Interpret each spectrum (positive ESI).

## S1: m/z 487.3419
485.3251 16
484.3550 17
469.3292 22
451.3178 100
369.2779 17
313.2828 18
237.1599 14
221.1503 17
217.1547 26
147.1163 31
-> Losses from the precursor: H2O to 469.3292. Ion formula C30H47O5+; adduct and structure open. tR 6.6 min.

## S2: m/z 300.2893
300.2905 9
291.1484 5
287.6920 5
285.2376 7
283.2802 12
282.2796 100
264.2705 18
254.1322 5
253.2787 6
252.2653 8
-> Losses from the precursor: H2O to 282.2796. Ion C18H38NO2+, likely [M+H]+ of C18H37NO2; structure open. Confidence 0.83. tR 6.6 min.

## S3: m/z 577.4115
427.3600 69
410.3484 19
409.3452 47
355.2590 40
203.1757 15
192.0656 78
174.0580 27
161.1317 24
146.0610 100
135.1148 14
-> Ion formula C34H57O7+; adduct and structure open. A better scan would help confirm this. Some main peaks are unassigned, so the spectrum may be mixed. tR 6.7 min.

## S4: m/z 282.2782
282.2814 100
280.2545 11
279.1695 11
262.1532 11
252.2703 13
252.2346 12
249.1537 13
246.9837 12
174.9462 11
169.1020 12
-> Ion formula C18H36NO+; adduct and structure open. A better scan would help confirm this. tR 6.7 min.

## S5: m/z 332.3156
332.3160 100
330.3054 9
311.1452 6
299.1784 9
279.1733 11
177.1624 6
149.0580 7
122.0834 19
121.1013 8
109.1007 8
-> Best ion formula, uncertain: C19H42NO3+. A better scan would help confirm this. tR 6.7 min.

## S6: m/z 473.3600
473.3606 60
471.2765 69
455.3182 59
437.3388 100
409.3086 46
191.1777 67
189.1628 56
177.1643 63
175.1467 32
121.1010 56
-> Losses from the precursor: 2 H2O to 437.3388. Best ion formula, uncertain: C30H49O4+. Some main peaks are unassigned, so the spectrum may be mixed. tR 6.7 min.

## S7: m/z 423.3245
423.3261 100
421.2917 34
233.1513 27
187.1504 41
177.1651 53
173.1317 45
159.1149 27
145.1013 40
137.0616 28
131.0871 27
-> Best ion formula, uncertain: C29H43O2+. tR 6.7 min.

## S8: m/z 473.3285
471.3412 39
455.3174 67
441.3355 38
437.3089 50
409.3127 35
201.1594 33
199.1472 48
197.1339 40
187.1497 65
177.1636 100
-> Losses from the precursor: H2O to 455.3174, 2 H2O to 437.3089, CH2O2 + H2O to 409.3127. Best ion formula, uncertain: C29H45O5+. Confidence 0.84. tR 6.8 min.

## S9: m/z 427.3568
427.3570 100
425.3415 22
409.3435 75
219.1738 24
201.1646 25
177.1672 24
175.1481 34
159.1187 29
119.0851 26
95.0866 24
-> Ion formula C29H47O2+; adduct and structure open. tR 6.8 min.

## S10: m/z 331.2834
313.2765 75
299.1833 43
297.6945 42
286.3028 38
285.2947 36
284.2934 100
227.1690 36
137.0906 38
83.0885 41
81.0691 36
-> Best ion formula, uncertain: C19H39O4+. Some main peaks are unassigned, so the spectrum may be mixed. tR 6.8 min.

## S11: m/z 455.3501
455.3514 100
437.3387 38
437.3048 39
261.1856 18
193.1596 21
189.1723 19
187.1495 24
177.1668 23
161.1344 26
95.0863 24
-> Losses from the precursor: H2O to 437.3387. Best ion formula, uncertain: C30H47O3+. tR 6.8 min.

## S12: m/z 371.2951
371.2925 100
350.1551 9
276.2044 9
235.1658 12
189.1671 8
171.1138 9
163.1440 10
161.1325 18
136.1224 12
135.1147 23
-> Ion formula C25H39O2+; adduct and structure open. A better scan would help confirm this. tR 6.9 min.

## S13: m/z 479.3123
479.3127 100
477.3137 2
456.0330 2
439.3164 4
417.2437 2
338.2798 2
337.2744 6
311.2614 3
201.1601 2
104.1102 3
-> Best ion formula, uncertain: C29H44NaO4+. This ion alone may not settle the call. tR 6.9 min.

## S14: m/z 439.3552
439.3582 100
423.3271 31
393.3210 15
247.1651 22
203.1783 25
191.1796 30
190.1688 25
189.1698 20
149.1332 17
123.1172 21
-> Ion formula C30H47O2+; adduct and structure open. tR 7.0 min.

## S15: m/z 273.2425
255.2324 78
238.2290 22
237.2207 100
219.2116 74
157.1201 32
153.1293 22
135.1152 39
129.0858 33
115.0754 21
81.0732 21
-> Losses from the precursor: H2O to 255.2324, 2 H2O to 237.2207, 3 H2O to 219.2116. Ion formula C16H33O3+; adduct and structure open. tR 7.0 min.

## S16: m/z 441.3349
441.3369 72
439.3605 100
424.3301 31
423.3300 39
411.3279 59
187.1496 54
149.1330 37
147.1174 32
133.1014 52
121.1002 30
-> Best ion formula, uncertain: C29H45O3+. tR 7.0 min.

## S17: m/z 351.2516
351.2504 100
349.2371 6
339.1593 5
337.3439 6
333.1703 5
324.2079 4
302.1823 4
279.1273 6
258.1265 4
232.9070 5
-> Best ion formula, uncertain: C21H35O4+. A better scan would help confirm this. tR 7.0 min.

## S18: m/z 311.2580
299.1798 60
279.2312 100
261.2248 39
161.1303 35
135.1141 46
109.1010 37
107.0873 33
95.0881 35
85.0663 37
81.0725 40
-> Losses from the precursor: CH4O to 279.2312. Best ion formula, uncertain: C19H35O3+. Some main peaks are unassigned, so the spectrum may be mixed. tR 7.1 min.

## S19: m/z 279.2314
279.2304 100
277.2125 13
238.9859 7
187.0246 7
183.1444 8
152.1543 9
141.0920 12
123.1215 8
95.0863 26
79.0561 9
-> Best ion formula, uncertain: C18H31O2+. tR 7.1 min.

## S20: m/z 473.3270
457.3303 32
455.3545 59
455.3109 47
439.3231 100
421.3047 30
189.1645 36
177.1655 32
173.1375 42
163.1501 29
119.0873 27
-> Best ion formula, uncertain: C29H45O5+. Some main peaks are unassigned, so the spectrum may be mixed. tR 7.2 min.

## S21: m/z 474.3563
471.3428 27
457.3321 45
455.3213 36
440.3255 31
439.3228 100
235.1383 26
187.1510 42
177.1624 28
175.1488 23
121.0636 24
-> Losses from the precursor: NH3 to 457.3321. Best ion formula, uncertain: C29H48NO4+. tR 7.2 min.

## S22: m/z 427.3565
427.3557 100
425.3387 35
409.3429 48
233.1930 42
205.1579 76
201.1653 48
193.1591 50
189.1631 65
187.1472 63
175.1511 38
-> Ion C29H47O2+, likely [M+H]+ of C29H46O2; structure open. Likely class: Prenol lipids. Confidence 0.81. tR 7.3 min.

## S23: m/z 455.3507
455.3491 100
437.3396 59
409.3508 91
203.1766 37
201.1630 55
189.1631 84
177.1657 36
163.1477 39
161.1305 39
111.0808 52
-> Losses from the precursor: H2O to 437.3396. Ion formula C30H47O3+; adduct and structure open. tR 7.3 min.

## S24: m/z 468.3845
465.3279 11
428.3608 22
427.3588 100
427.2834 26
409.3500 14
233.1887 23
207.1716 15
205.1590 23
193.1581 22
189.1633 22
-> Ranked ion formulas (unconfirmed): C31H50NO2+ (72% of fragment height). tR 7.3 min.

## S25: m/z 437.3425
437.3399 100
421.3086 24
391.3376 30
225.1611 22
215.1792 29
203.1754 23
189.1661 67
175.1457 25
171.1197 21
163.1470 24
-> Losses from the precursor: CH2O2 to 391.3376. Ion formula C30H45O2+; adduct and structure open. Some main peaks are unassigned, so the spectrum may be mixed. tR 7.3 min.

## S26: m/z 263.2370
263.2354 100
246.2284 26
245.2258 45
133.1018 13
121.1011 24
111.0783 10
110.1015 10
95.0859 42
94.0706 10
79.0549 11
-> Losses from the precursor: H2O to 245.2258. Tentatively the lipid FA 18:2 (C18H32O2, [M+H-H2O]+). tR 7.4 min.

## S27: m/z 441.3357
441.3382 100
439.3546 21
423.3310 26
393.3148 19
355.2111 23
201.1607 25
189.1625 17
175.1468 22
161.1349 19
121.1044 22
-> Best ion formula, uncertain: C29H45O3+. tR 7.4 min.

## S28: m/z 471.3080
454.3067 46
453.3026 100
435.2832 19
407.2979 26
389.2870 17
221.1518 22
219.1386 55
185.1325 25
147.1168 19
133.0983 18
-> Ion C29H43O5+, likely [M+H]+ of C29H42O5; structure open. A better scan would help confirm this. Confidence 0.79. tR 7.5 min.

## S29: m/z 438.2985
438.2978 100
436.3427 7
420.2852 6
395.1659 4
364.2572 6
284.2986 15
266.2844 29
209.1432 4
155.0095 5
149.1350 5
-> Tentatively the lipid LPE O-16:1 (C21H44NO6P, [M+H]+). tR 7.5 min.

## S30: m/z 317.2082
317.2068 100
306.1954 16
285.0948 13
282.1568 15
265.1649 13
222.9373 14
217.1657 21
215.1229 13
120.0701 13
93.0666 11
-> Ion formula C18H30NaO3+; adduct and structure open. This ion alone may not settle the call. tR 7.5 min.

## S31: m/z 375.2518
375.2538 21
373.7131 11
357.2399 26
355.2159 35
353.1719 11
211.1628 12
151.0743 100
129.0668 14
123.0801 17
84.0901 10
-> Losses from the precursor: H2O to 357.2399. Best ion formula, uncertain: C23H35O4+. Confidence 0.58. tR 7.5 min.

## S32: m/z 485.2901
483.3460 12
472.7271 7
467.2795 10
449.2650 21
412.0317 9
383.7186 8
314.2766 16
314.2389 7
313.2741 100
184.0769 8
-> Losses from the precursor: H2O to 467.2795. Likely the lipid LPG 16:0 (C22H45O9P, [M+H]+). Confidence 0.75. tR 7.6 min.

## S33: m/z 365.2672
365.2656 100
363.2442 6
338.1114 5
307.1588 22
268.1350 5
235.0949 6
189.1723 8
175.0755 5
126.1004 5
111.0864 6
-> Best ion formula, uncertain: C22H37O4+. A better scan would help confirm this. tR 7.6 min.

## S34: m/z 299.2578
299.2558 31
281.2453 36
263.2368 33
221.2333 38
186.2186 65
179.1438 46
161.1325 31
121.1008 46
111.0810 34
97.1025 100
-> Losses from the precursor: 2 H2O to 263.2368. Low-mass fragments fit 97.1025 C7H13+. tR 7.7 min.

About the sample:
Source: Mus musculus
Mass spectrometer: Bruker impact HD (Q-TOF)
Preparation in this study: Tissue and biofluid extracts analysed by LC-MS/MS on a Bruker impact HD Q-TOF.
Time: embryonic day 17.5
Treatment: poly(I:C) (maternal immune stimulation)
Title: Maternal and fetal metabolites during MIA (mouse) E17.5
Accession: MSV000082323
